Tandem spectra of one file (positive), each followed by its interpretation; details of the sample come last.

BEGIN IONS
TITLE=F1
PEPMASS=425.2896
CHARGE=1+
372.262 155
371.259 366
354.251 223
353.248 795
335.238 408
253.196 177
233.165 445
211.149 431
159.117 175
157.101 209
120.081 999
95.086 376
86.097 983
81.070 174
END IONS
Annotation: Losses from the precursor: 3 H2O to 371.259. Low-mass fragments fit 159.117 C12H15+, 157.101 C12H13+, 120.081 C8H10N+, 95.086 C7H11+, 86.097 C5H12N+, 81.070 C6H9+. Observed at 3.0 min.

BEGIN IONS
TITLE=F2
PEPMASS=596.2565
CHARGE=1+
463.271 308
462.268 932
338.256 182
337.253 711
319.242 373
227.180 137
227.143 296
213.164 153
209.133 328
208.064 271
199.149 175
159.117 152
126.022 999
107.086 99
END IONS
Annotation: Tentatively 3-Sulfocholyltaurine, CC(CCC(=O)NCCS(=O)(=O)O)C1CCC2C3C(O)CC4CC(OS(=O)(=O)O)CCC4(C)C3CC(O)C12C or a related isomer (C26H45NO10S2, [M+H]+). Class: Steroids and steroid derivatives. Observed at 3.0 min.
Ranked candidates for C26H45NO10S2 [M+H]+: 3-Sulfocholyltaurine, CC(CCC(=O)NCCS(=O)(=O)O)C1CCC2C3C(O)CC4CC(OS(=O)(=O)O)CCC4(C)C3CC(O)C12C: 0.40; CC(CCC(=O)NCCS(=O)(=O)O)C1CCC2C3C(OS(=O)(=O)O)CC4CC(O)CCC4(C)C3CC(O)C12C: 0.13; CC(CCC(=O)NCCS(=O)(=O)O)C1CCC2C3C(OS(=O)(=O)O)C(O)C4CC(O)CCC4(C)C3CCC12C: 0.06; none of these: 0.41
Annotated peaks: 107.086: C8H11+; 126.022: C2H8NO3S+; 159.117: C12H15+; 199.149: C15H19+; 208.064: C7H14NO4S+; 209.133: C16H17+; 213.164: C16H21+; 227.143: C16H19O+; 227.180: C17H23+; 319.242: C24H31+; 337.253: C24H33O+

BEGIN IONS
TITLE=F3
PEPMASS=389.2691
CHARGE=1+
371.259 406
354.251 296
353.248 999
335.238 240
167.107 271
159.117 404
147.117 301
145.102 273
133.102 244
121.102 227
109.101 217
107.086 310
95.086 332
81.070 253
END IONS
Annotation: Losses from the precursor: H2O to 371.259, 2 H2O to 353.248, 3 H2O to 335.238. Low-mass fragments fit 159.117 C12H15+, 147.117 C11H15+, 145.102 C11H13+, 133.102 C10H13+, 121.102 C9H13+, 109.101 C8H13+, 107.086 C8H11+, 95.086 C7H11+, 81.070 C6H9+. Observed at 3.0 min.

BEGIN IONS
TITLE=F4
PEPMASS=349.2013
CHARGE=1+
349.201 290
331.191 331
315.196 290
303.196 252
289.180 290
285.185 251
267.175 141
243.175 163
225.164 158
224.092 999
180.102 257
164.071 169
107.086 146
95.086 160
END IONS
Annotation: Ion formula C20H29O5+; adduct and structure open. Observed at 3.0 min.
Annotated peaks: 95.086: C7H11+; 107.086: C8H11+; 225.164: C17H21+; 243.175: C17H23O+; 267.175: C19H23O+ (CH6O4 lost); 285.185: C19H25O2+ (CH2O2 + H2O lost); 289.180: C18H25O3+ (C2H4O2 lost); 303.196: C19H27O3+ (CH2O2 lost); 331.191: C20H27O4+ (H2O lost); 349.201: C20H29O5+ (precursor)

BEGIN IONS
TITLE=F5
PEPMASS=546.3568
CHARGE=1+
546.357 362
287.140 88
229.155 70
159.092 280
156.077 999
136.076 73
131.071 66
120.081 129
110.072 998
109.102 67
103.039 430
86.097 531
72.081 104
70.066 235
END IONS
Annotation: Tentatively CC(CCC(=O)O)C1CCC2C3C(O)CC4CC(NC(Cc5cnc[nH]5)C(=O)O)CCC4(C)C3CC(O)C12C (C30H47N3O6, [M+H]+). Class: Carboxylic acids and derivatives. Observed at 3.0 min.
Ranked candidates for C30H47N3O6 [M+H]+: CC(CCC(=O)O)C1CCC2C3C(O)CC4CC(NC(Cc5cnc[nH]5)C(=O)O)CCC4(C)C3CC(O)C12C: 0.55; none of these: 0.45
Annotated peaks: 70.066: C4H8N+; 72.081: C4H10N+; 86.097: C5H12N+; 103.039: C4H7O3+; 109.102: C8H13+; 110.072: C5H8N3+; 120.081: C8H10N+; 131.071: C6H11O3+; 136.076: C8H10NO+; 156.077: C6H10N3O2+; 159.092: C10H11N2+; 229.155: C11H21N2O3+; 287.140: C16H19N2O3+; 546.357: C30H48N3O6+ (precursor)

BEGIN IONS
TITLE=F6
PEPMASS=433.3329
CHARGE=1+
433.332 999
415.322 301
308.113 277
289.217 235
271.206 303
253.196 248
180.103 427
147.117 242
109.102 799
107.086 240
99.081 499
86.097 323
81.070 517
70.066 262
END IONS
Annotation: Losses from the precursor: H2O to 415.322. Low-mass fragments fit 147.117 C11H15+, 109.102 C8H13+, 107.086 C8H11+, 99.081 C6H11O+, 86.097 C5H12N+, 81.070 C6H9+, 70.066 C4H8N+. Observed at 3.1 min.

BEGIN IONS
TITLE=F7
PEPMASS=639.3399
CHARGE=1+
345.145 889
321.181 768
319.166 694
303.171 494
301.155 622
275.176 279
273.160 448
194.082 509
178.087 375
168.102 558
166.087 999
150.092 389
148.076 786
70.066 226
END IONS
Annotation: Low-mass fragments fit 150.092 C9H12NO+, 70.066 C4H8N+. Observed at 3.1 min.

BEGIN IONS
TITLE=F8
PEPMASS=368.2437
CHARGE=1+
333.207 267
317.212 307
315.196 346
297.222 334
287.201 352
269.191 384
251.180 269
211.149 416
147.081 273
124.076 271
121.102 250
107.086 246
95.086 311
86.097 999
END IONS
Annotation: Ion formula probably C20H34NO5+. Observed at 3.1 min.
Annotated peaks: 95.086: C7H11+; 107.086: C8H11+; 121.102: C9H13+; 147.081: C10H11O+; 251.180: C19H23+; 269.191: C19H25O+ (CH9NO4 lost); 287.201: C19H27O2+ (CH7NO3 lost); 315.196: C20H27O3+ (2 H2O + NH3 lost); 333.207: C20H29O4+ (H2O + NH3 lost)

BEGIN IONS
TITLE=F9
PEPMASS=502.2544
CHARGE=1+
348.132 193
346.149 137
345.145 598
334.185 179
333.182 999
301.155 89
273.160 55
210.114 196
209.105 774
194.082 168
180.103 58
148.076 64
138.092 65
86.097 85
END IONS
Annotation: Low-mass fragments fit 138.092 C8H12NO+, 86.097 C5H12N+. Observed at 3.2 min.

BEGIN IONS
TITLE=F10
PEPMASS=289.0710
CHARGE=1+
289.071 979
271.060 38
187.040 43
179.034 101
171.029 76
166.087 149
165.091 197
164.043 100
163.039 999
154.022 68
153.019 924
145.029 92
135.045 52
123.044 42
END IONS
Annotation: Likely Eriodictyol, O=C1CC(c2ccc(O)c(O)c2)Oc2cc(O)cc(O)c21 or a close isomer (C15H12O6, [M+H]+). Class: Linear 1,3-diarylpropanoids. Observed at 3.2 min.
Ranked candidates for C15H12O6 [M+H]+: Eriodictyol, O=C1CC(c2ccc(O)c(O)c2)Oc2cc(O)cc(O)c21: 0.46; 2',3,4,4',6'-pentahydroxychalcone, O=C(C=Cc1ccc(O)c(O)c1)c1c(O)cc(O)cc1O: 0.22; none of these: 0.32
Annotated peaks: 123.044: C7H7O2+; 135.045: C8H7O2+; 145.029: C9H5O2+; 153.019: C7H5O4+; 163.039: C9H7O3+; 171.029: C7H7O5+; 179.034: C9H7O4+; 187.040: C11H7O3+; 289.071: C15H13O6+ (precursor)

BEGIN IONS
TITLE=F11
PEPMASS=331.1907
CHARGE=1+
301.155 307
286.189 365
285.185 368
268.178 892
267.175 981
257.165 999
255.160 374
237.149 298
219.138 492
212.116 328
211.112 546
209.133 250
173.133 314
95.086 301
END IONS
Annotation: Ion formula C20H27O4+; adduct and structure open. Observed at 3.2 min.
Annotated peaks: 95.086: C7H11+; 173.133: C13H17+; 209.133: C16H17+; 211.112: C15H15O+; 219.138: C14H19O2+; 237.149: C14H21O3+ (C6H6O lost); 255.160: C14H23O4+ (C6H4 lost); 267.175: C19H23O+ (CH2O2 + H2O lost); 285.185: C19H25O2+ (CH2O2 lost)

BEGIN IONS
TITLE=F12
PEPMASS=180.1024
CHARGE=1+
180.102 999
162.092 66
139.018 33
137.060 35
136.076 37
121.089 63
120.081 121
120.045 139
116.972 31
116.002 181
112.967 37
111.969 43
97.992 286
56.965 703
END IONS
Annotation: Ion formula C10H14NO2+; adduct and structure open. This scan alone may not settle the call. Observed at 3.3 min.

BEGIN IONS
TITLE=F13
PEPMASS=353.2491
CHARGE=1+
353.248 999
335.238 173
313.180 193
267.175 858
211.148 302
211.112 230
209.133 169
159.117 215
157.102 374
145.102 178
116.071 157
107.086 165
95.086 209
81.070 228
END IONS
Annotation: Ion formula probably C24H33O2+. May be an in-source fragment. Observed at 3.3 min.
Annotated peaks: 81.070: C6H9+; 95.086: C7H11+; 107.086: C8H11+; 145.102: C11H13+; 157.102: C12H13+; 159.117: C12H15+; 209.133: C16H17+; 211.112: C15H15O+; 211.148: C16H19+; 267.175: C19H23O+ (C5H10O lost); 335.238: C24H31O+ (H2O lost); 353.248: C24H33O2+ (precursor)

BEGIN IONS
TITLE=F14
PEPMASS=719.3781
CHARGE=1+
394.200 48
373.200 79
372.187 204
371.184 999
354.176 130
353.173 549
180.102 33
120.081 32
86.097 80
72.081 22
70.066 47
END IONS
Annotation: Ion formula probably C40H56NaO10+. Class: Prenol lipids. Observed at 3.4 min.
Annotated peaks: 353.173: C20H26NaO4+; 371.184: C20H28NaO5+; 373.200: C20H30NaO5+

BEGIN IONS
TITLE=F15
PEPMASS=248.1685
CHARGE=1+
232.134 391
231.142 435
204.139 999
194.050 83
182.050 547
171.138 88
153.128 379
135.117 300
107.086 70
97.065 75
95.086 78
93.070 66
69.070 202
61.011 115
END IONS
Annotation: Losses from the precursor: NH3 to 231.142. Low-mass fragments fit 171.138 C10H19O2+, 69.070 C5H9+. Observed at 3.5 min.

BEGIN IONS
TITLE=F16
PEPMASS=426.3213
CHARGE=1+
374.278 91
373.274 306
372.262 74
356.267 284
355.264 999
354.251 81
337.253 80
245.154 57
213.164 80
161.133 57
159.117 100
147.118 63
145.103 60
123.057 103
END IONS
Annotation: Tentatively Muricholic acid, CC(CCC(=O)O)C1CCC2C3C(O)C(O)C4CC(O)CCC4(C)C3CCC12C (C24H40O5, [M+NH4]+). Class: Steroids and steroid derivatives. This scan alone may not settle the call. Observed at 3.7 min.
Ranked candidates for C24H40O5 [M+NH4]+: Muricholic acid, CC(CCC(=O)O)C1CCC2C3C(O)C(O)C4CC(O)CCC4(C)C3CCC12C: 0.68; CC(CCC(=O)O)C1CCC2C3C(O)CC4CC(O)CCC4(C)C3C(O)CC12C: 0.04; none of these: 0.28
Annotated peaks: 159.117: C12H15+; 161.133: C12H17+; 213.164: C16H21+; 337.253: C24H33O+ (H11NO4 lost); 355.264: C24H35O2+ (H9NO3 lost); 373.274: C24H37O3+ (2 H2O + NH3 lost)

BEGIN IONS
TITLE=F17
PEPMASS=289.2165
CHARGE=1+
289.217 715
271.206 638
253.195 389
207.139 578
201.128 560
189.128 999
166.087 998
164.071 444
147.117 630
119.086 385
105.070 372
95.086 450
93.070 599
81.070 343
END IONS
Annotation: Losses from the precursor: H2O to 271.206, 2 H2O to 253.195. Low-mass fragments fit 147.117 C11H15+, 119.086 C9H11+, 105.070 C8H9+, 95.086 C7H11+, 93.070 C7H9+, 81.070 C6H9+. Observed at 3.7 min.

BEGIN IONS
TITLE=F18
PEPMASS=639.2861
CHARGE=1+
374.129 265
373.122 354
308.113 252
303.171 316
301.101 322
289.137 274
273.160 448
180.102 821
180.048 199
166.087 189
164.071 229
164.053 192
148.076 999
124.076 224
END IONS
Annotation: Ion formula probably C33H43N4O7S+. Observed at 3.7 min.
Annotated peaks: 124.076: C7H10NO+; 148.076: C9H10NO+; 164.053: C9H10NS+; 164.071: C9H10NO2+; 166.087: C9H12NO2+; 180.048: C9H10NOS+; 180.102: C10H14NO2+; 273.160: C16H21N2O2+; 289.137: C16H21N2OS+; 303.171: C17H23N2O3+; 308.113: C15H18NO6+; 373.122: C19H21N2O4S+; 374.129: C16H24NO7S+

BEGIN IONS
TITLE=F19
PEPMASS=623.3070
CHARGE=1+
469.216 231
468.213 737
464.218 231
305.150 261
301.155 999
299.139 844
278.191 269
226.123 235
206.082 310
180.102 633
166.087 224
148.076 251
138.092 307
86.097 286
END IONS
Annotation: Low-mass fragments fit 138.092 C8H12NO+, 86.097 C5H12N+. Observed at 3.8 min.

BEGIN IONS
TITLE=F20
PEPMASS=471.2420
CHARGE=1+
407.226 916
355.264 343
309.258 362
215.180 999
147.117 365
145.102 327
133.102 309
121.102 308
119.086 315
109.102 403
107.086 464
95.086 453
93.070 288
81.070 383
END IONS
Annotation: Losses from the precursor: CH2O2 + H2O to 407.226. Low-mass fragments fit 147.117 C11H15+, 145.102 C11H13+, 133.102 C10H13+, 121.102 C9H13+, 119.086 C9H11+, 109.102 C8H13+, 107.086 C8H11+, 95.086 C7H11+, 93.070 C7H9+, 81.070 C6H9+. Observed at 3.8 min.

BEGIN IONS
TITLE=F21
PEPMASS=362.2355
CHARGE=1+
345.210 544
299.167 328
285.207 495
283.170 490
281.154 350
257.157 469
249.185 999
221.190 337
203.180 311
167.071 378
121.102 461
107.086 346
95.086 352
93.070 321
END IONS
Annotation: Ion formula probably C18H36NO4S+. Observed at 3.9 min.
Annotated peaks: 93.070: C7H9+; 95.086: C7H11+; 107.086: C8H11+; 121.102: C9H13+; 167.071: C9H11O3+; 203.180: C15H23+; 221.190: C15H25O+; 249.185: C16H25O2+; 257.157: C14H25O2S+; 285.207: C16H29O4+ (C2H7NS lost); 345.210: C18H33O4S+ (NH3 lost)

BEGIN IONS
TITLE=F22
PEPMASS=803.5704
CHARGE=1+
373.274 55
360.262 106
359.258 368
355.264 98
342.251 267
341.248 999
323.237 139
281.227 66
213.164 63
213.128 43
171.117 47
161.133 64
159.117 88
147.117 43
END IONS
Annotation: Low-mass fragments fit 161.133 C12H17+, 159.117 C12H15+. Observed at 3.9 min.

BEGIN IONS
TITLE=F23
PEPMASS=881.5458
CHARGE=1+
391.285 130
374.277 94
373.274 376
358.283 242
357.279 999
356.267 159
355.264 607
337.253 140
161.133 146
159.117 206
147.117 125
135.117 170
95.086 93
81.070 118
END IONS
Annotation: Low-mass fragments fit 161.133 C12H17+, 159.117 C12H15+, 147.117 C11H15+, 135.117 C10H15+, 95.086 C7H11+, 81.070 C6H9+. Observed at 4.0 min.

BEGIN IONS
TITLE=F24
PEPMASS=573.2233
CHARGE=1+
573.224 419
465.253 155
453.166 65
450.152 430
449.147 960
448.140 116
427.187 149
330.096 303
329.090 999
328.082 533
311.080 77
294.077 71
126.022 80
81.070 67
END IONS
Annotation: Low-mass fragments fit 81.070 C6H9+. Observed at 4.1 min.

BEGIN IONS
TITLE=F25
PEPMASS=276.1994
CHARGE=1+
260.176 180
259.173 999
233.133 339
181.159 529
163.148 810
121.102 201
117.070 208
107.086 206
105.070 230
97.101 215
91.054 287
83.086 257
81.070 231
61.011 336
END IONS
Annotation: Losses from the precursor: NH3 to 259.173. Ranked ion formulas (unconfirmed): C14H30NO2S+ (score 0.84, explains 87%). Top candidate: [M+H]+ of C14H29NO2S. Assuming C14H30NO2S+: fragments: 259.173 C14H27O2S+, 181.159 C12H21O+, 163.148 C12H19+, 121.102 C9H13+, 117.070 C9H9+, 107.086 C8H11+, 105.070 C8H9+, 97.101 C7H13+, 91.054 C7H7+, 83.086 C6H11+, 81.070 C6H9+, 61.011 C2H5S+. Observed at 4.2 min.

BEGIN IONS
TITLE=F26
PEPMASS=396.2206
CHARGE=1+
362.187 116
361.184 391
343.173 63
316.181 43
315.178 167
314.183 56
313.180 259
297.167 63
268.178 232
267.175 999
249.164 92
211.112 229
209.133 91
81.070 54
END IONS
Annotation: C21H34NO4S+; most likely C21H30O4S as [M+NH4]+. No structure assigned. Observed at 4.2 min.
Annotated peaks: 81.070: C6H9+; 209.133: C16H17+; 211.112: C15H15O+; 249.164: C19H21+; 267.175: C19H23O+; 297.167: C20H25S+ (CH9NO4 lost); 313.180: C20H25O3+ (CH9NOS lost); 315.178: C20H27OS+ (CH7NO3 lost); 343.173: C21H27O2S+ (2 H2O + NH3 lost); 361.184: C21H29O3S+ (H2O + NH3 lost)

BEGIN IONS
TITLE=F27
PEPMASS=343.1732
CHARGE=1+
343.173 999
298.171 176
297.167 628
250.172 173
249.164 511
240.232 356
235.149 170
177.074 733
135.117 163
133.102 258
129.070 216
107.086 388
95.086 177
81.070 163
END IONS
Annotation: Ion formula probably C21H27O2S+. Observed at 4.2 min.
Annotated peaks: 81.070: C6H9+; 95.086: C7H11+; 107.086: C8H11+; 129.070: C10H9+; 133.102: C10H13+; 135.117: C10H15+; 177.074: C11H13S+; 235.149: C18H19+; 249.164: C19H21+ (C2H6O2S lost); 250.172: C19H22+•; 297.167: C20H25S+ (CH2O2 lost); 343.173: C21H27O2S+ (precursor)

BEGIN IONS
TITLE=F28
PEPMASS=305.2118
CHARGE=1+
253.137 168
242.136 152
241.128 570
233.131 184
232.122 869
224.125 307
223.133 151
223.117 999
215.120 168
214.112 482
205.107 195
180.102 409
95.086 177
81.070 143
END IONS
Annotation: Low-mass fragments fit 95.086 C7H11+, 81.070 C6H9+. Observed at 4.3 min.

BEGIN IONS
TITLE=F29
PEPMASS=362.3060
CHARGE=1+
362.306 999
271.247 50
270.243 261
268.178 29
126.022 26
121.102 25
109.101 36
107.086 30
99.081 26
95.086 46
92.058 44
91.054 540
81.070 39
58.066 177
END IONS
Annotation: Likely C[N+](C)(CCCCCCCCCCCCCC(=O)O)Cc1ccccc1 or a close isomer (C23H40NO2, [M]+). Class: Benzene and substituted derivatives. Observed at 4.4 min.
Ranked candidates for C23H40NO2 [M]+: C[N+](C)(CCCCCCCCCCCCCC(=O)O)Cc1ccccc1: 0.74; none of these: 0.26
Annotated peaks: 58.066: C3H8N+; 81.070: C6H9+; 91.054: C7H7+; 95.086: C7H11+; 99.081: C6H11O+; 107.086: C8H11+; 109.101: C8H13+; 121.102: C9H13+; 270.243: C16H32NO2+ (C7H8 lost); 362.306: C23H40NO2+ (precursor)

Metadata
Sample origin: Mus musculus
Instrument: Q Exactive
Material: feces
Study: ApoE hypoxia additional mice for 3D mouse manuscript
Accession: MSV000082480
